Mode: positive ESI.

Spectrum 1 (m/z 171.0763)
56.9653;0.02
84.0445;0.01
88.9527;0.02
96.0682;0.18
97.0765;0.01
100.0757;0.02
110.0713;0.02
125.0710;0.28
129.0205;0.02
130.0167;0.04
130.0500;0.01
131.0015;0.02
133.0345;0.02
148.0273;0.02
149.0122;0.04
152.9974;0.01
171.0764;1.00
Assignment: [M+H]+ of C7H10N2O3; best candidate, uncertain: 1-methyl-5-imidazolelactic acid, Cn1cncc1CC(O)C(=O)O. Likely class: Azoles. Estimated probability 0.62. tR 17 s.
Structure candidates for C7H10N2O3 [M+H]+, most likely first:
1-methyl-5-imidazolelactic acid, Cn1cncc1CC(O)C(=O)O (62%)
other (38%)
Peaks:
84.0445: C4H6NO+ loss of C3H5NO2
97.0765: C5H9N2+ loss of C2H2O3
100.0757: C5H10NO+ loss of C2HNO2
125.0710: C6H9N2O+ loss of CH2O2
130.0500: C5H8NO3+ loss of C2H3N
171.0764: C7H11N2O3+ precursor

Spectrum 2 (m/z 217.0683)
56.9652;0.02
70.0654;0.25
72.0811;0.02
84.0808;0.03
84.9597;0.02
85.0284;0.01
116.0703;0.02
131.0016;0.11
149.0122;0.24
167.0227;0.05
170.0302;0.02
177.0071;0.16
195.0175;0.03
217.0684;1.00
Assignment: Low-mass fragments fit 70.0654 C4H8N+. tR 18 s.

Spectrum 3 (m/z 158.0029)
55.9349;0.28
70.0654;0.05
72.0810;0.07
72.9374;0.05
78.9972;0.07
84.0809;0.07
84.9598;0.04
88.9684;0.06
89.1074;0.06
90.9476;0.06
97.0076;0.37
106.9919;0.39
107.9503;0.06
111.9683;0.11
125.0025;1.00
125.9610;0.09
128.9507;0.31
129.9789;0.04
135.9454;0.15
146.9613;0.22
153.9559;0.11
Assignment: Unknown. tR 25 s.

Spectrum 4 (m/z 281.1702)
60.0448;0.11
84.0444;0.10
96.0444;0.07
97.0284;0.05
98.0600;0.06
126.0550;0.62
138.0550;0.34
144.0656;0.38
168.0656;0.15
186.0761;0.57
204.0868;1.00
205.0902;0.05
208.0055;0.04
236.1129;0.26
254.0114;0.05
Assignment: Ion formula probably C11H25N2O6+. Estimated probability 0.59. tR 21 s.
Structure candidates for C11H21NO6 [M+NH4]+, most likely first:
CC(=O)NC1C(OC(C)C)OC(CO)C(O)C1O (23%)
CCCOC1OC(CO)C(O)C(O)C1NC(C)=O (9%)
other (68%)
Peaks:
60.0448: C2H6NO+
84.0444: C4H6NO+
96.0444: C5H6NO+
97.0284: C5H5O2+
98.0600: C5H8NO+
126.0550: C6H8NO2+
138.0550: C7H8NO2+
144.0656: C6H10NO3+
168.0656: C8H10NO3+
186.0761: C8H12NO4+ loss of C3H13NO2
204.0868: C8H14NO5+ loss of C3H11NO
236.1129: C9H18NO6+ loss of C2H7N

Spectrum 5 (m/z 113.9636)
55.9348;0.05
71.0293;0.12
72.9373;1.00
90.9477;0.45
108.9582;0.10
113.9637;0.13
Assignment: Probably not a sample metabolite as such: iron adduct ion, FeC2H4NO+. Estimated probability 0.97. tR 24 s.

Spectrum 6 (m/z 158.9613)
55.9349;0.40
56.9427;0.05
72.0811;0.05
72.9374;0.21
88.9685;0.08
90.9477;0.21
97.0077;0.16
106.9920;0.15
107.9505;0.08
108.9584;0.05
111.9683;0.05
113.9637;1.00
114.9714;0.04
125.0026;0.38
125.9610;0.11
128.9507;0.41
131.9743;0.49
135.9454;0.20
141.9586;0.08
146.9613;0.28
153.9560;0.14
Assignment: Likely inorganic or metal-containing ion. Estimated probability 0.80. tR 27 s.

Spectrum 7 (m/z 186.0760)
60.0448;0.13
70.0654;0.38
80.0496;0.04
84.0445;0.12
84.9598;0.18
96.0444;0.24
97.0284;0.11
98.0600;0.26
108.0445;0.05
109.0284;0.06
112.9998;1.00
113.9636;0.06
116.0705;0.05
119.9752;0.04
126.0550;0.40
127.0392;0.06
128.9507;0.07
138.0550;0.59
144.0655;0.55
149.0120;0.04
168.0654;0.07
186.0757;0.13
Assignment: Ion formula C8H12NO4+; adduct and structure open. Possibly formed in the source. Estimated probability 1.00. tR 19 s.
Peaks:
60.0448: C2H6NO+
70.0654: C4H8N+
80.0496: C5H6N+
84.0445: C4H6NO+
96.0444: C5H6NO+ loss of C3H6O3
97.0284: C5H5O2+ loss of C3H7NO2
98.0600: C5H8NO+ loss of C3H4O3
108.0445: C6H6NO+ loss of C2H6O3
109.0284: C6H5O2+ loss of C2H7NO2
116.0705: C5H10NO2+ loss of C3H2O2
126.0550: C6H8NO2+ loss of C2H4O2
127.0392: C6H7O3+ loss of C2H5NO
138.0550: C7H8NO2+ loss of CH4O2
144.0655: C6H10NO3+ loss of C2H2O
168.0654: C8H10NO3+ loss of H2O
186.0757: C8H12NO4+ precursor

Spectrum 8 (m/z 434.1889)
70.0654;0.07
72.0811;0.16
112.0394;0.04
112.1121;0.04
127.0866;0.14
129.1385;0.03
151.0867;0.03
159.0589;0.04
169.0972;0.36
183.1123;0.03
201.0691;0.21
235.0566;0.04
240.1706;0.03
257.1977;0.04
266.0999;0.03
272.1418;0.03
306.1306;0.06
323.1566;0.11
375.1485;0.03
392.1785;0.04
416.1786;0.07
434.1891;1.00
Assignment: Likely formula C17H31N5O4S2 ([M+H]+, ion C17H32N5O4S2+). Likely class: Carboxylic acids and derivatives. Estimated probability 0.87. tR 26 s.
Peaks:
70.0654: C4H8N+
72.0811: C4H10N+
112.0394: C5H6NO2+
112.1121: C7H14N+
127.0866: C6H11N2O+
129.1385: C7H17N2+
151.0867: C8H11N2O+
159.0589: C6H11N2OS+
169.0972: C8H13N2O2+
183.1123: C9H15N2O2+
240.1706: C12H22N3O2+
257.1977: C12H25N4O2+
266.0999: C9H20N3O2S2+
272.1418: C12H22N3O2S+
306.1306: C12H24N3O2S2+
323.1566: C12H27N4O2S2+
392.1785: C15H30N5O3S2+ loss of C2H2O
416.1786: C17H30N5O3S2+ loss of H2O
434.1891: C17H32N5O4S2+ precursor

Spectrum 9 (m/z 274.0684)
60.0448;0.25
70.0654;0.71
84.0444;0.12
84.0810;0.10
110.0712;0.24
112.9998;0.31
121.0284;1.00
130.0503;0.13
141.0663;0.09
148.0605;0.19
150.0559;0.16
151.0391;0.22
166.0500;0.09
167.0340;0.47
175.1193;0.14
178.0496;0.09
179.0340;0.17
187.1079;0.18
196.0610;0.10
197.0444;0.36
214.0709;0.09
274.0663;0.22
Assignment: [M+K]+ of C9H17NO6; probably Methyl 2-acetamido-2-deoxy-glucopyranoside, COC1OC(CO)C(O)C(O)C1NC(C)=O or a near isomer. Likely class: Organooxygen compounds. Another ion of the same compound would help confirm this. Estimated probability 0.76. tR 18 s.
Peaks:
60.0448: C2H6NO+
70.0654: C4H8N+
84.0444: C4H6NO+
84.0810: C5H10N+
112.9998: C3H6KO2+
121.0284: C7H5O2+
130.0503: C5H8NO3+
148.0605: C5H10NO4+
150.0559: C8H8NO2+
151.0391: C8H7O3+
166.0500: C8H8NO3+
167.0340: C8H7O4+
274.0663: C9H17KNO6+ precursor

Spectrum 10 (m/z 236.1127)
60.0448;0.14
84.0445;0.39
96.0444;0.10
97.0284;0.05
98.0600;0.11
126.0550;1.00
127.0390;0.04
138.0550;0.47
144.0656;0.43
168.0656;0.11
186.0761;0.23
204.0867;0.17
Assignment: [M+H]+ of C9H17NO6; probably Methyl 2-acetamido-2-deoxy-glucopyranoside, COC1OC(CO)C(O)C(O)C1NC(C)=O or a near isomer. Likely class: Organooxygen compounds. Estimated probability 0.84. tR 19 s.
Structure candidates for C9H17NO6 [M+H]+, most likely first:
Methyl 2-acetamido-2-deoxy-glucopyranoside, COC1OC(CO)C(O)C(O)C1NC(C)=O (30%)
COC1OC(CO)C(O)C(NC(C)=O)C1O (4%)
COC1OC(C(O)CO)C(O)C1NC(C)=O (3%)
other (63%)
Peaks:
60.0448: C2H6NO+
84.0445: C4H6NO+
96.0444: C5H6NO+
97.0284: C5H5O2+
98.0600: C5H8NO+
126.0550: C6H8NO2+
127.0390: C6H7O3+
138.0550: C7H8NO2+ loss of C2H10O4
144.0656: C6H10NO3+ loss of C3H8O3
168.0656: C8H10NO3+ loss of CH8O3
186.0761: C8H12NO4+ loss of CH6O2
204.0867: C8H14NO5+ loss of CH4O

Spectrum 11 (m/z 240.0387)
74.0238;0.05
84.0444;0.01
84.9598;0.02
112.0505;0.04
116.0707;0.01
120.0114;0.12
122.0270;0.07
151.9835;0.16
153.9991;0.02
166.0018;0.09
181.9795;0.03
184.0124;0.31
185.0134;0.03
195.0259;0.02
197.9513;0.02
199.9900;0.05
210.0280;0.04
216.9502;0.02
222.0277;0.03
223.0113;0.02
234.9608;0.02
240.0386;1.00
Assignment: Precursor loses CH2O to 210.0280. Low-mass fragments fit 112.0505 C4H6N3O+, 74.0238 C2H4NO2+. tR 18 s.

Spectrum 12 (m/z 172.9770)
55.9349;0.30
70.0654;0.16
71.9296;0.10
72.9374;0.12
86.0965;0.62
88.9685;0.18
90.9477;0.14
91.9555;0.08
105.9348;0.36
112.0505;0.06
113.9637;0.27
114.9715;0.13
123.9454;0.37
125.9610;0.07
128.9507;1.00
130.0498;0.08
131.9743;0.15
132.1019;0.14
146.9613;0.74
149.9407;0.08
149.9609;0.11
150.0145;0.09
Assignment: Likely inorganic or metal-containing ion. Estimated probability 0.80. tR 21 s.

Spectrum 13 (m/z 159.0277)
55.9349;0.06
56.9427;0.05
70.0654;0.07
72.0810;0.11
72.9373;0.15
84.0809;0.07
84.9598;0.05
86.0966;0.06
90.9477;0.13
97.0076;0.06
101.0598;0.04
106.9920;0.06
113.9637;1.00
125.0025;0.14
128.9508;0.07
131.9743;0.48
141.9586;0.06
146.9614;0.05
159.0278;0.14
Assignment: Likely inorganic or metal-containing ion. Estimated probability 0.80. tR 22 s.

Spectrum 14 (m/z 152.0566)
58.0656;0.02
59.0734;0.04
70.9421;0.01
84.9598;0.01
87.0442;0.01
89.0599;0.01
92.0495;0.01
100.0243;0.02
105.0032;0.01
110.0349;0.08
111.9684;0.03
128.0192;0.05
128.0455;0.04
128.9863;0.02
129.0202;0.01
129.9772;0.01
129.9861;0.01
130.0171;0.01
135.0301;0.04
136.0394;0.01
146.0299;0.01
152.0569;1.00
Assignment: Ion formula C5H6N5O+; adduct and structure open. tR 24 s.

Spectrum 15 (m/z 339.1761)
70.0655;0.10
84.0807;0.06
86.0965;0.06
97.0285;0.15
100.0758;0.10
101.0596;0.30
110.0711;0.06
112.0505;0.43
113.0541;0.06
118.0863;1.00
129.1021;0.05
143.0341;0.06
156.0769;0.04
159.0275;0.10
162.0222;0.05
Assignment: Low-mass fragments fit 118.0863 C5H12NO2+, 112.0505 C4H6N3O+, 110.0711 C5H8N3+, 101.0596 C5H9O2+, 100.0758 C5H10NO+, 97.0285 C5H5O2+, 86.0965 C5H12N+, 84.0807 C5H10N+, 70.0655 C4H8N+. tR 20 s.

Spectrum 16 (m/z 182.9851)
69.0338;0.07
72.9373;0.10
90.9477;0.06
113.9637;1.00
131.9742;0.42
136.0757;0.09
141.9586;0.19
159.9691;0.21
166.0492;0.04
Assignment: Likely inorganic or metal-containing ion. Estimated probability 0.80. tR 26 s.

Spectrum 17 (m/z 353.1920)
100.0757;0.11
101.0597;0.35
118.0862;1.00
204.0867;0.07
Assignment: Ranked ion formulas (unconfirmed): C14H29N2O8+ (score 0.80, explains 89%); C15H33N2O3S2+ (score 0.12, explains 84%). Under C14H29N2O8+: main product ions: 204.0867 C8H14NO5+, 118.0862 C5H12NO2+, 101.0597 C5H9O2+, 100.0757 C5H10NO+. tR 20 s.

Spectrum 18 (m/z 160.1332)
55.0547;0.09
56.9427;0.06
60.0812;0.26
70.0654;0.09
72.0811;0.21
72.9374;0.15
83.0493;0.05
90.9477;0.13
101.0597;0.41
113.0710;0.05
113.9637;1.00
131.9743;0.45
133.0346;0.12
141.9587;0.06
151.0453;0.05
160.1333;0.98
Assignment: Ion formula C8H18NO2+; adduct and structure open. tR 20 s.

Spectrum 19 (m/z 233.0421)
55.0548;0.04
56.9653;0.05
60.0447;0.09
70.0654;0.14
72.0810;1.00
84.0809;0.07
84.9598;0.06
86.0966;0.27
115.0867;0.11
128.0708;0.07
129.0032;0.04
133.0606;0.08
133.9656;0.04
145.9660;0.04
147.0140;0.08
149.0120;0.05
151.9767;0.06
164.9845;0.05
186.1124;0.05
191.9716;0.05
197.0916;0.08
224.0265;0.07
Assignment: Low-mass fragments fit 128.0708 C6H10NO2+, 84.0809 C5H10N+, 72.0810 C4H10N+, 70.0654 C4H8N+, 60.0447 C2H6NO+. tR 19 s.

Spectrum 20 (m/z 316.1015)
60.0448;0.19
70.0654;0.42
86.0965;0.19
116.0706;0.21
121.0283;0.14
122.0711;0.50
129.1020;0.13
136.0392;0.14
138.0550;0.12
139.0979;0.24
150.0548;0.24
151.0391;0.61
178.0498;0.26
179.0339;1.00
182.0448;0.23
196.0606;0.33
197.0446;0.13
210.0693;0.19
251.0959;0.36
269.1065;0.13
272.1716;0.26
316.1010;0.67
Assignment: Ion formula probably C13H18NO8+. A better scan would help confirm this. Estimated probability 0.72. tR 22 s.
Peaks:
60.0448: C2H6NO+
70.0654: C4H8N+
86.0965: C5H12N+
116.0706: C5H10NO2+
121.0283: C7H5O2+
136.0392: C7H6NO2+
138.0550: C7H8NO2+
150.0548: C8H8NO2+
151.0391: C8H7O3+
178.0498: C9H8NO3+
179.0339: C9H7O4+
182.0448: C8H8NO4+
196.0606: C9H10NO4+
197.0446: C9H9O5+
316.1010: C13H18NO8+ precursor

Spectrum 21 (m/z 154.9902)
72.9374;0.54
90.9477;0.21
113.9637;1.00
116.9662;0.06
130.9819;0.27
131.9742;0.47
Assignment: Likely inorganic or metal-containing ion. Estimated probability 0.80. tR 26 s.

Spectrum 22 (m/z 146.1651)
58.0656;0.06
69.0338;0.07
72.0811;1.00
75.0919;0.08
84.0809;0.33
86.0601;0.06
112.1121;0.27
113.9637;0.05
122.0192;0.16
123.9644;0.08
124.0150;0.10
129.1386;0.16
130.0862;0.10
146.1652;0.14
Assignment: Likely spermidine, NCCCCNCCCN (C7H19N3, [M+H]+). Likely class: Organonitrogen compounds. Estimated probability 0.83. tR 25 s.
Structure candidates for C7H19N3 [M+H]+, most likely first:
spermidine, NCCCCNCCCN (83%)
other (17%)
Peaks:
58.0656: C3H8N+ loss of C4H12N2
72.0811: C4H10N+ (*CCCCN)
75.0919: C3H11N2+ loss of C4H9N
129.1386: C7H17N2+ loss of NH3
146.1652: C7H20N3+ precursor

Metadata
Organism: Mus musculus
Instrument: Q Exactive
Preparation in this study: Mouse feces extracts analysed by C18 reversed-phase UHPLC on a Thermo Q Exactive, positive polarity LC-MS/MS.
Material: feces
Medium: high-fat diet
Genotype: wild type
Title: SEED - Fpr1
